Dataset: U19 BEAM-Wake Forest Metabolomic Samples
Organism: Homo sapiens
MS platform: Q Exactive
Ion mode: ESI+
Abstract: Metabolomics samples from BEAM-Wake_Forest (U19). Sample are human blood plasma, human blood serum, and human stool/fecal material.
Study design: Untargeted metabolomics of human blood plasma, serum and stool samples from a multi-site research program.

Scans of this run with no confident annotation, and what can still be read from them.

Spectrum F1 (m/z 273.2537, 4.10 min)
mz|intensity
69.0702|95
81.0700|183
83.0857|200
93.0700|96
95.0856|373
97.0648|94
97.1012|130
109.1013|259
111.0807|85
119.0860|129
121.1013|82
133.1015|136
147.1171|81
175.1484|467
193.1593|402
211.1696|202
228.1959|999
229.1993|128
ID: Best ion formula, uncertain: C15H33N2O2+. This spectrum alone may not be enough to confirm it.
Peaks: 228.1959 C13H26NO2+; 147.1171 C11H15+; 133.1015 C10H13+; 121.1013 C9H13+; 119.0860 C9H11+; 111.0807 C7H11O+; 109.1013 C8H13+; 97.1012 C7H13+; 97.0648 C6H9O+; 95.0856 C7H11+; 93.0700 C7H9+; 83.0857 C6H11+; 81.0700 C6H9+; 69.0702 C5H9+

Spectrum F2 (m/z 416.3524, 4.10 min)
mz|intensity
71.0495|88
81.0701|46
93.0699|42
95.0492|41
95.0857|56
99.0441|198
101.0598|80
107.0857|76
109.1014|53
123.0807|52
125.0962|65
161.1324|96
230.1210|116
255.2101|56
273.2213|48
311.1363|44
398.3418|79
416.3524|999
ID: [M+H]+ of C27H45NO2; probably Tomatidine, CC1CCC2(NC1)OC1CC3C4CCC5CC(O)CCC5(C)C4CCC3(C)C1C2C or a near isomer.
Ranked candidates for C27H45NO2 [M+H]+: Tomatidine, CC1CCC2(NC1)OC1CC3C4CCC5CC(O)CCC5(C)C4CCC3(C)C1C2C (40%); C=C(CN)CCC1OC2CC3C4CCC5CC(O)CCC5(C)C4CCC3(C)C2C1C (11%); something else (49%)
Peaks: 416.3524 C27H46NO2+ precursor; 398.3418 C27H44NO+; 273.2213 C19H29O+; 255.2101 C19H27+; 161.1324 C12H17+; 125.0962 C8H13O+; 123.0807 C8H11O+; 109.1014 C8H13+; 107.0857 C8H11+; 101.0598 C5H9O2+; 99.0441 C5H7O2+; 95.0857 C7H11+; 95.0492 C6H7O+; 93.0699 C7H9+; 81.0701 C6H9+; 71.0495 C4H7O+

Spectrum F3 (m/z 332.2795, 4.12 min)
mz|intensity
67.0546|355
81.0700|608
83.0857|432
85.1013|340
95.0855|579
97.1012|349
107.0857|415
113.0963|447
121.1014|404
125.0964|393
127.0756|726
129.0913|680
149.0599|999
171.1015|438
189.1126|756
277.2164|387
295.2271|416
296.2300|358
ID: C18H38NO4+; most likely C18H34O4 as [M+NH4]+. No structure assigned.
Peaks: 189.1126 C9H17O4+; 171.1015 C9H15O3+; 129.0913 C7H13O2+; 127.0756 C7H11O2+; 125.0964 C8H13O+; 121.1014 C9H13+; 113.0963 C7H13O+; 107.0857 C8H11+; 97.1012 C7H13+; 95.0855 C7H11+; 85.1013 C6H13+; 83.0857 C6H11+; 81.0700 C6H9+; 67.0546 C5H7+

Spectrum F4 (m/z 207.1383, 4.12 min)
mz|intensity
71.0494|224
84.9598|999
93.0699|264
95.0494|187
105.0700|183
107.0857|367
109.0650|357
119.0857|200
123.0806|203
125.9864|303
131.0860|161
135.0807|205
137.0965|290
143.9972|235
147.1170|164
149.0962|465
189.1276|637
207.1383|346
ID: Composition C13H19O2+; not identified further.
Peaks: 207.1383 C13H19O2+ precursor; 189.1276 C13H17O+; 149.0962 C10H13O+; 147.1170 C11H15+; 137.0965 C9H13O+; 135.0807 C9H11O+; 131.0860 C10H11+; 123.0806 C8H11O+; 119.0857 C9H11+; 109.0650 C7H9O+; 107.0857 C8H11+; 105.0700 C8H9+; 95.0494 C6H7O+; 93.0699 C7H9+; 71.0494 C4H7O+

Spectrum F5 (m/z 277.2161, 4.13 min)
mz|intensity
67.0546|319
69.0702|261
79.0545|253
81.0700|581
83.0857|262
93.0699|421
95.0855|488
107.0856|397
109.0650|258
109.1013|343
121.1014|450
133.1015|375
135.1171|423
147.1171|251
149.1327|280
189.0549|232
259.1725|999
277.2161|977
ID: Composition C18H29O2+; not identified further.
Peaks: 277.2161 C18H29O2+ precursor; 149.1327 C11H17+; 147.1171 C11H15+; 135.1171 C10H15+; 133.1015 C10H13+; 121.1014 C9H13+; 109.1013 C8H13+; 109.0650 C7H9O+; 107.0856 C8H11+; 95.0855 C7H11+; 93.0699 C7H9+; 83.0857 C6H11+; 81.0700 C6H9+; 79.0545 C6H7+; 69.0702 C5H9+; 67.0546 C5H7+

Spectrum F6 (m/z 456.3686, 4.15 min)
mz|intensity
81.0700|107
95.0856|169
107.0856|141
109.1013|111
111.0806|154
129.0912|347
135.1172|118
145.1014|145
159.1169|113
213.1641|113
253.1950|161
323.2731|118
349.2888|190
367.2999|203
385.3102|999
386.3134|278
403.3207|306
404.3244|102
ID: Tentatively CC(O)C(O)CCC(C)C1CCC2C3C(O)CC4CC(O)CCC4(C)C3CC(O)C12C or a related isomer (C26H46O5, [M+NH4]+). Class: Steroids and steroid derivatives.
Ranked candidates for C26H46O5 [M+NH4]+: CC(O)C(O)CCC(C)C1CCC2C3C(O)CC4CC(O)CCC4(C)C3CC(O)C12C (22%); CC(CCC(O)CCO)C1CCC2C3C(O)CC4CC(O)CCC4(C)C3CC(O)C12C (13%); something else (65%)
Peaks: 403.3207 C26H43O3+; 385.3102 C26H41O2+; 367.2999 C26H39O+; 323.2731 C24H35+; 213.1641 C16H21+; 159.1169 C12H15+; 145.1014 C11H13+; 135.1172 C10H15+; 129.0912 C7H13O2+; 111.0806 C7H11O+; 109.1013 C8H13+; 107.0856 C8H11+; 95.0856 C7H11+; 81.0700 C6H9+

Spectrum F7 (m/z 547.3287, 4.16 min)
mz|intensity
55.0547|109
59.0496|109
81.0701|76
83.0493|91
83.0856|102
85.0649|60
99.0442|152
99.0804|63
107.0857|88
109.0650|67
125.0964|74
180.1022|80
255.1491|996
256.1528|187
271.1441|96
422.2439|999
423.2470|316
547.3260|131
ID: C32H43N4O4+; most likely C32H42N4O4 as [M+H]+. No structure assigned. This scan alone may not settle the call.
Peaks: 547.3260 C32H43N4O4+ precursor; 422.2439 C25H32N3O3+; 271.1441 C16H19N2O2+; 255.1491 C16H19N2O+; 180.1022 C10H14NO2+; 125.0964 C8H13O+; 109.0650 C7H9O+; 107.0857 C8H11+; 99.0804 C6H11O+; 99.0442 C5H7O2+; 85.0649 C5H9O+; 83.0856 C6H11+; 83.0493 C5H7O+; 81.0701 C6H9+; 59.0496 C3H7O+; 55.0547 C4H7+

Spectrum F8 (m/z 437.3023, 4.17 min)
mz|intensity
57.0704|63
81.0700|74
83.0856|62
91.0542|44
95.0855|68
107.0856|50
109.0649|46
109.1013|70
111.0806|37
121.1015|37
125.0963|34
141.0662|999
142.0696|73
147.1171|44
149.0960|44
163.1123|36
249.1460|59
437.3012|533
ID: Best ion formula, uncertain: C24H41N2O5+. This scan alone may not settle the call.
Peaks: 437.3012 C24H41N2O5+ precursor; 149.0960 C10H13O+; 147.1171 C11H15+; 141.0662 C6H9N2O2+; 109.1013 C8H13+; 109.0649 C7H9O+; 107.0856 C8H11+; 95.0855 C7H11+; 91.0542 C7H7+; 83.0856 C6H11+; 81.0700 C6H9+; 57.0704 C4H9+

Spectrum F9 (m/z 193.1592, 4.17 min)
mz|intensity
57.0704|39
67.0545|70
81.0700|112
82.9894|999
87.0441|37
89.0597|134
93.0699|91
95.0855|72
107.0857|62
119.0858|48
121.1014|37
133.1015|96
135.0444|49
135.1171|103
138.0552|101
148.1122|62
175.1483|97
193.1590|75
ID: Composition C13H21O+; not identified further. May be an in-source fragment. Much of the strong signal is not assigned to this ion.

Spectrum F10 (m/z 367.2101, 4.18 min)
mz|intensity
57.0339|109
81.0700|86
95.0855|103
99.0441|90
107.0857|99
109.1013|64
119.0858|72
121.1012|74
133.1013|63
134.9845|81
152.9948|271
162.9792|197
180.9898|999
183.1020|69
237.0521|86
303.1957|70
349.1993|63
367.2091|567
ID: Best ion formula, uncertain: C18H32NaO6+. Another ion of the same compound would help confirm this.

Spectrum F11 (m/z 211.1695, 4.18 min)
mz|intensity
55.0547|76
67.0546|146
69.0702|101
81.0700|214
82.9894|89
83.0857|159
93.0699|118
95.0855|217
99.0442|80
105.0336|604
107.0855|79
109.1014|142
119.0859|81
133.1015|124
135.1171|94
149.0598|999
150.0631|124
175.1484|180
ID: C13H23O2+; most likely C13H22O2 as [M+H]+. No structure assigned.

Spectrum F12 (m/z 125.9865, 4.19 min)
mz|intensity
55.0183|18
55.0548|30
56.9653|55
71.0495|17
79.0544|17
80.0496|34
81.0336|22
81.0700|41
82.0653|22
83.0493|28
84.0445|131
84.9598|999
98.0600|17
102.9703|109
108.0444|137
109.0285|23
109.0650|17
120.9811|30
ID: Probably not a sample metabolite as such: calcium adduct ion, CaC3H4NO2+.

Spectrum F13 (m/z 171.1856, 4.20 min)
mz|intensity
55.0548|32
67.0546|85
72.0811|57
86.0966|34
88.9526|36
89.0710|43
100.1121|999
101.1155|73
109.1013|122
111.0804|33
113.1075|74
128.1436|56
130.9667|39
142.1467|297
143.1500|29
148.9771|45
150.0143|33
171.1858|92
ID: C10H23N2+; most likely C10H22N2 as [M+H]+. No structure assigned.
Ranked candidates for C10H22N2 [M+H]+: N,N,N',N'-tetraethylethene-1,2-diamine, CCN(C=CN(CC)CC)CC (17%); something else (83%)
Peaks: 171.1858 C10H23N2+ precursor; 128.1436 C8H18N+; 113.1075 C6H13N2+; 100.1121 C6H14N+; 72.0811 C4H10N+; 67.0546 C5H7+

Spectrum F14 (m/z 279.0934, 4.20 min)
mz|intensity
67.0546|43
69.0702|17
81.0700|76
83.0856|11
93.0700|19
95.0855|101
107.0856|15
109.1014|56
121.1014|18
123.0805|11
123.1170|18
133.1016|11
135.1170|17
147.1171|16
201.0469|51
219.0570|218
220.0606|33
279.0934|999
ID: Composition C18H16OP+; not identified further.

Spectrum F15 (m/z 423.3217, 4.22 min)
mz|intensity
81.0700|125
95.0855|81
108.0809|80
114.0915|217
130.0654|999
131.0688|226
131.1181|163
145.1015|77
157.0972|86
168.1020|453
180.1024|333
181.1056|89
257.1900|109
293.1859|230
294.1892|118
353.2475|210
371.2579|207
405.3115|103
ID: Best ion formula, uncertain: C24H43N2O4+. This scan alone may not settle the call.
Peaks: 405.3115 C24H41N2O3+; 293.1859 C16H25N2O3+; 180.1024 C10H14NO2+; 168.1020 C9H14NO2+; 157.0972 C7H13N2O2+; 145.1015 C11H13+; 131.1181 C6H15N2O+; 130.0654 C9H8N+; 114.0915 C6H12NO+; 108.0809 C7H10N+; 95.0855 C7H11+; 81.0700 C6H9+
